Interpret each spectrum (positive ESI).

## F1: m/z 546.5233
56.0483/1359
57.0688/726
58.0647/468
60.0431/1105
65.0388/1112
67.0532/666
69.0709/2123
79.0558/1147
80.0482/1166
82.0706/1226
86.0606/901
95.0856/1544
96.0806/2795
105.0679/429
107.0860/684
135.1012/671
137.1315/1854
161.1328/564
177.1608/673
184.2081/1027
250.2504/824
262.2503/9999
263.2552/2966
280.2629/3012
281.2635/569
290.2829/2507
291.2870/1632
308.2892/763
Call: Tentative composition C36H68NO2+. Retention time: 12.1 min.

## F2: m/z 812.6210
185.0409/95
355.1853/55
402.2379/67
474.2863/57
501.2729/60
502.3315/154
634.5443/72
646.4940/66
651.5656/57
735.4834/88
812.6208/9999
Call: Ion C44H87NNaO10+, likely [M+Na]+ of C44H87NO10; structure open. A better scan would help confirm this. (p = 0.77). Retention time: 11.4 min.
Peaks:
  185.0409 C6H10NaO5+
  502.3315 C24H49NNaO8+
  812.6208 C44H87NNaO10+ precursor

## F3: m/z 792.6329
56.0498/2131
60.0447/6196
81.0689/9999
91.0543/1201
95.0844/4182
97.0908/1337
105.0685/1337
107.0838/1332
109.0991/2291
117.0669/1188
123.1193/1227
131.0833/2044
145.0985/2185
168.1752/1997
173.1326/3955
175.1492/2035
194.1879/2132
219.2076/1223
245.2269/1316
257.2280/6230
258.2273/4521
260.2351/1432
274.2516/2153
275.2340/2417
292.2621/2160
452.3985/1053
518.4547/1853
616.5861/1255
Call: Fragments with one fitting formula: 173.1326 C13H17+, 95.0844 C7H11+, 91.0543 C7H7+, 81.0689 C6H9+, 60.0447 C2H6NO+, 56.0498 C3H6N+. Retention time: 12.1 min.

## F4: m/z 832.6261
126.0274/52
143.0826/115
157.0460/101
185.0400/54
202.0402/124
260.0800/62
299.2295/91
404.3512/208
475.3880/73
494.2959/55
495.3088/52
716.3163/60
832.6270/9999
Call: Likely the lipid HexCer 41:3;O3 (C47H87NO9, [M+Na]+). A better scan would help confirm this. (p = 0.84). Retention time: 12.2 min.
Peaks:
  157.0460 C5H10NaO4+
  404.3512 C26H46NO2+
  832.6270 C47H87NNaO9+ precursor

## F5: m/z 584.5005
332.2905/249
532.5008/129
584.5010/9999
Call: A weak lead: Cer 36:3;O2, C36H67NO3, [M+Na]+. This ion alone may not settle the call. (p = 0.52). Retention time: 11.3 min.
Peaks:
  332.2905 C20H39NNaO+
  584.5010 C36H67NNaO3+ precursor

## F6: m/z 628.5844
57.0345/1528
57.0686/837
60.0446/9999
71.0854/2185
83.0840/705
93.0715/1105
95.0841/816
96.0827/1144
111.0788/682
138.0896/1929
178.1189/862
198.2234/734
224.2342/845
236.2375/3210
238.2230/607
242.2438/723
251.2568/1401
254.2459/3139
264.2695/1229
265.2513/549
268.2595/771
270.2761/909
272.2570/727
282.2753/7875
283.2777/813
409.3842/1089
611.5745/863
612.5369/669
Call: A weak lead: Cer 38:0;O4, C38H77NO5, [M+H]+. A better scan would help confirm this. (p = 0.60). Retention time: 11.4 min.
Peaks:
  60.0446 C2H6NO+
  71.0854 C5H11+
  236.2375 C16H30N+
  254.2459 C16H32NO+
  265.2513 C18H33O+
  272.2570 C16H34NO2+

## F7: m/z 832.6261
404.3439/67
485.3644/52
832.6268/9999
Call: Likely the lipid HexCer 41:3;O3 (C47H87NO9, [M+Na]+). A better scan would help confirm this. (p = 0.85). Retention time: 12.2 min.
Peaks:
  404.3439 C30H44+•
  832.6268 C47H87NNaO9+ precursor

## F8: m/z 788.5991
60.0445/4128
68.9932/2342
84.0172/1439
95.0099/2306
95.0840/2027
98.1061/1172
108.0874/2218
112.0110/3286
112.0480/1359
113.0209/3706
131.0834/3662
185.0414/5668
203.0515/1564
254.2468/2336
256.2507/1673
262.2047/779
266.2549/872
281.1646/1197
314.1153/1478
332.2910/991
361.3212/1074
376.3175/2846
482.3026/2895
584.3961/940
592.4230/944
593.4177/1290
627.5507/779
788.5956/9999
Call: Fragments with one fitting formula: 60.0445 C2H6NO+. Retention time: 11.3 min.

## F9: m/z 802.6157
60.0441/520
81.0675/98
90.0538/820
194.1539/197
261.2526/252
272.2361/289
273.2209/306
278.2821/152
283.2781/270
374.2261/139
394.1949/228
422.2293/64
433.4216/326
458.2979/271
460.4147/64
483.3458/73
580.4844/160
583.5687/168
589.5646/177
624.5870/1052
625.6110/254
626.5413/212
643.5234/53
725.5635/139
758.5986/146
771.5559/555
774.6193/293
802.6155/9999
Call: Neutral losses: CO to 774.6193. Fragments with one fitting formula: 90.0538 C3H8NO2+, 60.0441 C2H6NO+. Retention time: 12.0 min.

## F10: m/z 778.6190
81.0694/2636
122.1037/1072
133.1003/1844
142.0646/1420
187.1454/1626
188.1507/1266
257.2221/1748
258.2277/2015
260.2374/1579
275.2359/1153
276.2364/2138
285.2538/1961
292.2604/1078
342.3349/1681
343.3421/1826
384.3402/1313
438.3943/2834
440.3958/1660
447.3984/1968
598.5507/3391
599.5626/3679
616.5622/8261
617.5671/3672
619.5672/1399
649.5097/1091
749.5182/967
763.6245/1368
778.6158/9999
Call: Tentative composition C46H84NO8+. (p = 0.75). Retention time: 11.5 min.
Peaks:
  81.0694 C6H9+
  133.1003 C10H13+
  142.0646 C10H8N+
  260.2374 C18H30N+
  275.2359 C19H31O+
  342.3349 C21H44NO2+
  438.3943 C27H52NO3+
  599.5626 C40H73NO2+•
  616.5622 C40H74NO3+
  619.5672 C43H73NO+•
  778.6158 C46H84NO8+ precursor

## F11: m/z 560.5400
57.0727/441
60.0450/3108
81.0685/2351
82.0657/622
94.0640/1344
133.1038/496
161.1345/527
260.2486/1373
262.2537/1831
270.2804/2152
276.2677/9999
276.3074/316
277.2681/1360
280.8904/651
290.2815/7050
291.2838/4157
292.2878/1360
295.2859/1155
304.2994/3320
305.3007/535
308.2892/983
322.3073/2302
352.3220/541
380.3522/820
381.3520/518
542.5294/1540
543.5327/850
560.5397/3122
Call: A weak lead: Cer 37:2;O2, C37H71NO3, [M+H-H2O]+. (p = 0.58). Retention time: 12.6 min.
Peaks:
  60.0450 C2H6NO+
  82.0657 C5H8N+
  94.0640 C6H8N+
  260.2486 C19H32+•
  276.2677 C19H34N+
  290.2815 C20H36N+
  304.2994 C21H38N+
  380.3522 C24H46NO2+
  542.5294 C37H68NO+ (H2O lost)
  560.5397 C37H70NO2+ precursor

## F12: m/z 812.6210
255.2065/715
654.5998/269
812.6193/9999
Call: A weak lead: HexCer 38:0;O4, C44H87NO10, [M+Na]+. A better scan would help confirm this. (p = 0.66). Retention time: 11.7 min.
Peaks:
  654.5998 C40H80NO5+
  812.6193 C44H87NNaO10+ precursor

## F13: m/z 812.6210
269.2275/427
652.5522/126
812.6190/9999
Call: Tentative composition C44H87NNaO10+. A better scan would help confirm this. Retention time: 11.6 min.

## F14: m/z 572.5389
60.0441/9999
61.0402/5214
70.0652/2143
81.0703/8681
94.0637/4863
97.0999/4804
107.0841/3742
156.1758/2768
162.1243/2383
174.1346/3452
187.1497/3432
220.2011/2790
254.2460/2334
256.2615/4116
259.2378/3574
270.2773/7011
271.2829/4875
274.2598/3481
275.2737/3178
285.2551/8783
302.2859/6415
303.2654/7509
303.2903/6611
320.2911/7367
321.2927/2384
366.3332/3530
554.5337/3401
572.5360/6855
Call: Tentative composition C38H70NO2+. A better scan would help confirm this. Retention time: 12.1 min.

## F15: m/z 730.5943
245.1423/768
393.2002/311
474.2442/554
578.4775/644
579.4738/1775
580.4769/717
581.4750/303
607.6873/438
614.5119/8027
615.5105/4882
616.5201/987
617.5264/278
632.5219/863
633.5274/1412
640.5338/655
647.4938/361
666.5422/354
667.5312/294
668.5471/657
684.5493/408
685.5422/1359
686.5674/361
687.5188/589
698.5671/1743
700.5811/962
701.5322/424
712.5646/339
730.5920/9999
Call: Neutral losses: CH2O to 700.5811, CH4O to 698.5671. Retention time: 11.9 min.

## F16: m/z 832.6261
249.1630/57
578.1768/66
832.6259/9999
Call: Tentative composition C47H87NNaO9+. A better scan would help confirm this. Retention time: 12.1 min.

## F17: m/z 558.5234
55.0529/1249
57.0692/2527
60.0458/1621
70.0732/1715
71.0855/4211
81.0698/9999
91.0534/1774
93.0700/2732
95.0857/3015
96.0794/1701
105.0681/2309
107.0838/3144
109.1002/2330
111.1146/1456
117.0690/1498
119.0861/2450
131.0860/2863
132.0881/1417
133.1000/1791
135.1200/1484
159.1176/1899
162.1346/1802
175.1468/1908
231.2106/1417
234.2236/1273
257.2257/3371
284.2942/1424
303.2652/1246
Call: Tentative composition C37H68NO2+. A better scan would help confirm this. (p = 0.81). Retention time: 11.7 min.
Peaks:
  57.0692 C4H9+
  71.0855 C5H11+
  81.0698 C6H9+
  91.0534 C7H7+
  93.0700 C7H9+
  95.0857 C7H11+
  109.1002 C8H13+
  117.0690 C9H9+
  133.1000 C10H13+
  175.1468 C13H19+
  231.2106 C17H27+
  257.2257 C19H29+
  284.2942 C18H38NO+

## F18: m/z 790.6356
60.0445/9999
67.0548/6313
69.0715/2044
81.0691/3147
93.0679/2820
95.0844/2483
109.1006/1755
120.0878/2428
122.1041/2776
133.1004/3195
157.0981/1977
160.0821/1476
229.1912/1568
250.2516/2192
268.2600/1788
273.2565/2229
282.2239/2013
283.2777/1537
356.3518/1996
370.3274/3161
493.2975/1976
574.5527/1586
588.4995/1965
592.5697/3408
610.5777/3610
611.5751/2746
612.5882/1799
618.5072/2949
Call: Tentative composition C44H88NO10+. A better scan would help confirm this. (p = 0.73). Retention time: 11.4 min.
Peaks:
  60.0445 C2H6NO+
  67.0548 C5H7+
  81.0691 C6H9+
  95.0844 C7H11+
  109.1006 C8H13+
  133.1004 C10H13+
  250.2516 C17H32N+
  273.2565 C20H33+
  356.3518 C22H46NO2+
  493.2975 C24H45O10+
  610.5777 C38H76NO4+
  611.5751 C42H75O2+
  612.5882 C38H78NO4+

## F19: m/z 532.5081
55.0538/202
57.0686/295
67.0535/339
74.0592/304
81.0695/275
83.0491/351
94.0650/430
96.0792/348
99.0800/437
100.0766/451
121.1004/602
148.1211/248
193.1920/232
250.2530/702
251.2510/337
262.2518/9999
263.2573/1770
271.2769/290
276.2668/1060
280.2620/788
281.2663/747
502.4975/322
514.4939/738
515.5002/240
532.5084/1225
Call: A weak lead: Cer 35:2;O2, C35H67NO3, [M+H-H2O]+. (p = 0.58). Retention time: 11.3 min.
Peaks:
  94.0650 C6H8N+
  99.0800 C6H11O+
  121.1004 C9H13+
  250.2530 C17H32N+
  262.2518 C18H32N+
  276.2668 C19H34N+
  280.2620 C18H34NO+
  514.4939 C35H64NO+ (H2O lost)
  532.5084 C35H66NO2+ precursor

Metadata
Source: Tunicata
Mass spectrometer: 6545 Q-TOF LC/MS
Study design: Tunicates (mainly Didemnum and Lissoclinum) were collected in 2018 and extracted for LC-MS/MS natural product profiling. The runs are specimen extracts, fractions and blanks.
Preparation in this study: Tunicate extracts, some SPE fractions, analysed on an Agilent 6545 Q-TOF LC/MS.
Method: Agilent 6545 Q-TOF LC/MS
Material: tunicate
Project: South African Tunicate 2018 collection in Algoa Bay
